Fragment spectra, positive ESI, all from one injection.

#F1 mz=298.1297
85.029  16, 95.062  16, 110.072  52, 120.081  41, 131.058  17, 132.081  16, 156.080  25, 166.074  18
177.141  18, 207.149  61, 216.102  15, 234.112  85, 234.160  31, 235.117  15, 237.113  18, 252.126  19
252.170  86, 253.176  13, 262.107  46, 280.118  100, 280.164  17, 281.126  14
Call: Ion formula probably C14H20NO6+. A better scan would help confirm this. Eluted at 0.7 min.

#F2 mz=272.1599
84.046  15, 84.081  21 "C5H10N+", 86.097  77 "C5H12N+", 99.044  20 "C5H7O2+", 110.071  17 "C5H8N3+", 113.071  48 "C5H9N2O+", 116.071  91 "C5H10NO2+", 126.092  18 "C7H12NO+"
127.088  14, 129.102  30 "C6H13N2O+", 132.103  13, 141.067  21, 157.133  34 "C8H17N2O+", 159.079  13 "C9H9N3+•", 173.092  24 "C7H13N2O3+ (C5H9NO lost)", 185.131  16
211.144  84 "C11H19N2O2+ (CH3NO2 lost)", 226.158  16, 239.143  16, 255.135  26 "C12H19N2O4+ (NH3 lost)", 257.149  100, 272.159  31 "C12H22N3O4+ precursor"
Call: Composition C12H22N3O4+; not identified further. Eluted at 0.7 min.

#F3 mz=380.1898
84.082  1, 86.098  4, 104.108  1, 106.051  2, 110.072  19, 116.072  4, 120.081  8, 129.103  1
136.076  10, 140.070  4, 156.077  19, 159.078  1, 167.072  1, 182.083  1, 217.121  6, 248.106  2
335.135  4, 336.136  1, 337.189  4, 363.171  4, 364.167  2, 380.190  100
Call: Low-mass fragments fit 156.077 C6H10N3O2+, 129.103 C6H13N2O+, 120.081 C8H10N+. Often a marker: 120.081 (phenylalanine immonium); isomers are possible. Eluted at 0.8 min.

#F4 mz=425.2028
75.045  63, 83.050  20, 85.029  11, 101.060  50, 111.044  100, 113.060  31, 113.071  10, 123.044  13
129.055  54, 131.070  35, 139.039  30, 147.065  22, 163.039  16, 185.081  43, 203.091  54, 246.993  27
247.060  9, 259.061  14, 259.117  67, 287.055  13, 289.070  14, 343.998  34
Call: Formula candidates: C18H33O11+ (score 0.34, explains 81%). Low-mass fragments fit 113.071 C5H9N2O+, 113.060 C6H9O2+, 111.044 C6H7O2+, 101.060 C5H9O2+, 85.029 C4H5O2+, 83.050 C5H7O+, 75.045 C3H7O2+. Eluted at 1.7 min.

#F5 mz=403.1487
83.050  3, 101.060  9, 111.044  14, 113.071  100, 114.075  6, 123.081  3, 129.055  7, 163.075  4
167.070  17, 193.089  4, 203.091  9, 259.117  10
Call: Formula candidates: C20H23N2O7+ (score 0.26, explains 92%). Low-mass fragments fit 113.071 C5H9N2O+, 111.044 C6H7O2+, 101.060 C5H9O2+. Eluted at 2.5 min.

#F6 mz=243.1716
81.070  6 "C6H9+", 83.086  4 "C6H11+", 91.055  5 "C7H7+", 93.070  7 "C7H9+", 95.086  14 "C7H11+", 97.102  7 "C7H13+", 107.086  5 "C8H11+", 109.101  24 "C8H13+"
111.081  4 "C7H11O+", 119.086  11 "C9H11+", 125.096  10, 133.101  7 "C10H13+", 137.096  20 "C9H13O+", 154.123  93 "C9H16NO+ (C3H7NO2 lost)", 155.107  24 "C9H15O2+ (C3H8N2O lost)", 155.126  10
161.096  5 "C11H13O+ (CH10N2O2 lost)", 180.101  4 "C10H14NO2+ (C2H9NO lost)", 189.112  7, 198.149  7 "C11H20NO2+ (CH3NO lost)", 200.164  100 "C11H22NO2+ (HNCO lost)", 201.168  15
Call: Likely formula C12H22N2O3 ([M+H]+, ion C12H23N2O3+). Eluted at 3.2 min.

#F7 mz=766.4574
79.055  18 "C6H7+", 81.034  29 "C5H5O+", 81.071  13, 83.050  49 "C5H7O+", 91.056  15, 93.070  15 "C7H9+", 95.050  21 "C6H7O+", 97.065  15 "C6H9O+"
109.065  14 "C7H9O+", 113.060  40 "C6H9O2+", 116.107  18 "C6H14NO+", 123.081  37, 127.075  17 "C7H11O2+", 131.086  15 "C10H11+", 137.096  75 "C9H13O+", 139.075  16 "C8H11O2+"
158.117  32 "C8H16NO2+", 169.088  16 "C12H11N+•", 215.091  21 "C10H15O5+", 590.351  17, 608.363  100 "C29H54NO12+", 609.366  36
Call: Ion formula probably C37H68NO15+. Another ion of the same compound would help confirm this. Eluted at 3.4 min.

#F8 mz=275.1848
75.045  80 "C3H7O2+", 76.048  4, 83.050  3, 87.045  5 "C4H7O2+", 107.086  3, 109.102  26 "C8H13+", 121.101  3, 127.112  100 "C8H15O+"
128.115  10, 131.070  31 "C6H11O3+", 201.148  6, 275.184  19 "C14H27O5+ precursor"
Call: Ion formula probably C14H27O5+. Eluted at 3.7 min.

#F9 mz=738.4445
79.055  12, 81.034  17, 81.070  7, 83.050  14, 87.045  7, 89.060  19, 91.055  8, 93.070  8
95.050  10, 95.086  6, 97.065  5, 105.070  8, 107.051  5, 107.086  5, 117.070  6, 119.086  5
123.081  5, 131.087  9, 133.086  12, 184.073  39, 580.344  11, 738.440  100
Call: Formula candidates: C39H64NO12+ (score 0.10, explains 92%). Low-mass fragments fit 119.086 C9H11+, 117.070 C9H9+, 107.086 C8H11+, 105.070 C8H9+, 97.065 C6H9O+, 95.086 C7H11+, 95.050 C6H7O+, 93.070 C7H9+, 91.055 C7H7+, 89.060 C4H9O2+, 87.045 C4H7O2+, 83.050 C5H7O+, 81.070 C6H9+, 81.034 C5H5O+, 79.055 C6H7+. Often a marker: 91.055 (benzyl or tropylium), 89.060 (polyethylene glycol unit); isomers are possible. Eluted at 3.9 min.

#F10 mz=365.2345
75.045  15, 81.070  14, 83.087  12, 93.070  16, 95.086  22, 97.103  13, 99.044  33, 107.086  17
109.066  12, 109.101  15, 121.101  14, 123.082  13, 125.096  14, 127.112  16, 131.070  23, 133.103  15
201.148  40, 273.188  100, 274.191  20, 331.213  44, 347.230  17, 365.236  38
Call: Low-mass fragments fit 127.112 C8H15O+, 121.101 C9H13+, 109.101 C8H13+, 107.086 C8H11+, 99.044 C5H7O2+, 95.086 C7H11+, 93.070 C7H9+, 81.070 C6H9+, 75.045 C3H7O2+. Eluted at 4.1 min.

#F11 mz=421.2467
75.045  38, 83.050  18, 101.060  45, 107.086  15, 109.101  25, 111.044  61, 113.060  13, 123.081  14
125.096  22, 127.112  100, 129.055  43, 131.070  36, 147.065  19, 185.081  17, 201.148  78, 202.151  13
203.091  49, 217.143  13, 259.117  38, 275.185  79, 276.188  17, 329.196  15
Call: Low-mass fragments fit 113.060 C6H9O2+, 111.044 C6H7O2+, 109.101 C8H13+, 107.086 C8H11+, 101.060 C5H9O2+, 83.050 C5H7O+, 75.045 C3H7O2+. Eluted at 4.2 min.

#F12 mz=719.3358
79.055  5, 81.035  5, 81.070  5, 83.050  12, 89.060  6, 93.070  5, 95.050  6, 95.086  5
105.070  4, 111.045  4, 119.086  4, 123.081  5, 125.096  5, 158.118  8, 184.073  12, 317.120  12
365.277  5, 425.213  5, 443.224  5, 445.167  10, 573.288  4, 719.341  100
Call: Low-mass fragments fit 119.086 C9H11+, 111.045 C6H7O2+, 105.070 C8H9+, 95.086 C7H11+, 95.050 C6H7O+, 93.070 C7H9+, 89.060 C4H9O2+, 83.050 C5H7O+, 81.070 C6H9+, 79.055 C6H7+. Often a marker: 89.060 (polyethylene glycol unit); isomers are possible. Eluted at 4.3 min.

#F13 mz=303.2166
75.045  100 "C3H7O2+", 76.048  4, 81.070  48 "C6H9+", 82.074  3, 85.102  43 "C6H13+", 86.105  3, 87.045  5 "C4H7O2+", 95.086  58 "C7H11+"
96.089  4, 131.070  42 "C6H11O3+", 132.074  3, 137.132  13 "C10H17+", 149.081  4, 155.143  87 "C10H19O+", 156.146  12, 229.180  8 "C13H25O3+ (C3H6O2 lost)"
303.216  24 "C16H31O5+ precursor"
Call: Ion formula probably C16H31O5+. Eluted at 4.4 min.

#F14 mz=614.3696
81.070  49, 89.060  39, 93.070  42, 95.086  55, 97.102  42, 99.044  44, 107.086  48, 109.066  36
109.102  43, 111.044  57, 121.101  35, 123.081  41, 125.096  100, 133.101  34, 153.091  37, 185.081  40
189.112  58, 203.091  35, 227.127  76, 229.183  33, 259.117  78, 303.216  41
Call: Formula candidates: C35H52NO8+ (score 0.44, explains 96%). Low-mass fragments fit 133.101 C10H13+, 121.101 C9H13+, 111.044 C6H7O2+, 109.102 C8H13+, 107.086 C8H11+, 99.044 C5H7O2+, 97.102 C7H13+, 95.086 C7H11+, 93.070 C7H9+, 89.060 C4H9O2+, 81.070 C6H9+. Often a marker: 89.060 (polyethylene glycol unit); isomers are possible. Eluted at 4.6 min.

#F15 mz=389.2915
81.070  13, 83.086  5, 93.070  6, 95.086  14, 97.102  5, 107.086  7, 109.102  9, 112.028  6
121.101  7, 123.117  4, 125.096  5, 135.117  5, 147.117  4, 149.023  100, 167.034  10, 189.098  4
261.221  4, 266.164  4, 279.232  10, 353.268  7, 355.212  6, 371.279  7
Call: Low-mass fragments fit 135.117 C10H15+, 121.101 C9H13+, 109.102 C8H13+, 107.086 C8H11+, 95.086 C7H11+, 93.070 C7H9+, 83.086 C6H11+, 81.070 C6H9+. Eluted at 4.7 min.

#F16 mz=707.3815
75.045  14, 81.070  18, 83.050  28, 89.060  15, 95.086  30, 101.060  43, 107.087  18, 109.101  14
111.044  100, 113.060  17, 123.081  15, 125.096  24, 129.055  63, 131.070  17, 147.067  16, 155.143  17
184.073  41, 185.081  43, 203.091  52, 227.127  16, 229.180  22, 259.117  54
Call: Formula candidates: C34H59O15+ (score 0.15, explains 92%); C41H55O10+ (score 0.11, explains 92%). Low-mass fragments fit 113.060 C6H9O2+, 111.044 C6H7O2+, 109.101 C8H13+, 101.060 C5H9O2+, 95.086 C7H11+, 89.060 C4H9O2+, 83.050 C5H7O+, 81.070 C6H9+, 75.045 C3H7O2+. Eluted at 4.8 min.

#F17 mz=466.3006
75.045  26 "C3H7O2+", 81.070  29 "C6H9+", 83.050  12 "C5H7O+", 85.102  16 "C6H13+", 95.086  37 "C7H11+", 101.060  36 "C5H9O2+", 111.044  57 "C6H7O2+", 113.060  14 "C6H9O2+"
129.055  38 "C6H9O3+", 131.070  29 "C6H11O3+", 147.065  18 "C6H11O4+", 155.143  59 "C10H19O+", 185.081  20 "C9H13O4+", 203.091  65 "C9H15O5+", 229.180  100 "C13H25O3+", 230.183  16
259.117  61, 303.216  87 "C16H31O5+", 304.220  18, 357.227  16 "C19H33O6+", 431.264  42 "C22H39O8+ (H2O + NH3 lost)", 432.267  12
Call: Likely formula C22H40O9 ([M+NH4]+, ion C22H44NO9+). Eluted at 4.8 min.

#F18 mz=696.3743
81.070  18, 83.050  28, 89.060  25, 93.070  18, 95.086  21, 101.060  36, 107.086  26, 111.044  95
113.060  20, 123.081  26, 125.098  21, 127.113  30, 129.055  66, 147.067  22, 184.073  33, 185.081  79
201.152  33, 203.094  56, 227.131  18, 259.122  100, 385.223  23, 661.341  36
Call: Low-mass fragments fit 113.060 C6H9O2+, 111.044 C6H7O2+, 107.086 C8H11+, 101.060 C5H9O2+, 95.086 C7H11+, 93.070 C7H9+, 89.060 C4H9O2+, 83.050 C5H7O+, 81.070 C6H9+. Often a marker: 89.060 (polyethylene glycol unit); isomers are possible. Eluted at 4.8 min.

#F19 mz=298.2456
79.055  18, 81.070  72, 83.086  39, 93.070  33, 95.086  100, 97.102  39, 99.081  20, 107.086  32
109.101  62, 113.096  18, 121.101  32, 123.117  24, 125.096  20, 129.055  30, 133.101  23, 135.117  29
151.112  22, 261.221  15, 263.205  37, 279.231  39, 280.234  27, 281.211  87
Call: Ion formula probably C18H33O3+. The selected precursor is its M+1 isotope peak. Eluted at 5.0 min.

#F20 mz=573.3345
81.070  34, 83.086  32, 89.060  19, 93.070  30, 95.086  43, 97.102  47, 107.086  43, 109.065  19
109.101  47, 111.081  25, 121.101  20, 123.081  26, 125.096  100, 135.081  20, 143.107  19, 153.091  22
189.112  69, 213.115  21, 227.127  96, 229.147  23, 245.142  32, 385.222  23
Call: Formula candidates: C32H49N2O5S+ (score 0.15, explains 100%). Low-mass fragments fit 121.101 C9H13+, 111.081 C7H11O+, 109.101 C8H13+, 109.065 C7H9O+, 107.086 C8H11+, 97.102 C7H13+, 95.086 C7H11+, 93.070 C7H9+, 89.060 C4H9O2+, 83.086 C6H11+, 81.070 C6H9+. Often a marker: 89.060 (polyethylene glycol unit); isomers are possible. Eluted at 5.0 min.

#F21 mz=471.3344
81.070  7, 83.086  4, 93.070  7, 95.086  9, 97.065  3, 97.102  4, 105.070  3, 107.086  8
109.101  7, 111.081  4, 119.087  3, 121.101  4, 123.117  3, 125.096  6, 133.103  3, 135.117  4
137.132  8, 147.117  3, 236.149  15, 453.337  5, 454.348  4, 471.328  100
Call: Low-mass fragments fit 147.117 C11H15+, 137.132 C10H17+, 135.117 C10H15+, 123.117 C9H15+, 121.101 C9H13+, 111.081 C7H11O+, 109.101 C8H13+, 107.086 C8H11+, 105.070 C8H9+, 97.102 C7H13+, 97.065 C6H9O+, 95.086 C7H11+, 93.070 C7H9+, 83.086 C6H11+, 81.070 C6H9+. Eluted at 5.1 min.

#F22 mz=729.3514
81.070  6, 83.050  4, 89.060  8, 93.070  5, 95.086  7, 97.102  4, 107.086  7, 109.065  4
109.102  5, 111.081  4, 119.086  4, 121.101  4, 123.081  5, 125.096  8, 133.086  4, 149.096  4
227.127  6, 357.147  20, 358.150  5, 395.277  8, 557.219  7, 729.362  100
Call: Low-mass fragments fit 121.101 C9H13+, 119.086 C9H11+, 111.081 C7H11O+, 109.102 C8H13+, 109.065 C7H9O+, 107.086 C8H11+, 97.102 C7H13+, 95.086 C7H11+, 93.070 C7H9+, 89.060 C4H9O2+, 83.050 C5H7O+, 81.070 C6H9+. Often a marker: 89.060 (polyethylene glycol unit); isomers are possible. Eluted at 5.1 min.

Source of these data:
Listed for the study as a whole: Homo sapiens, environmental samples
Instrument: Orbitrap (Q-Exactive)
Study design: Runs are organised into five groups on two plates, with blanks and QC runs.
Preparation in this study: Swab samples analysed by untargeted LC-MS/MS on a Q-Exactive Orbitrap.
This injection: material: swab
MassIVE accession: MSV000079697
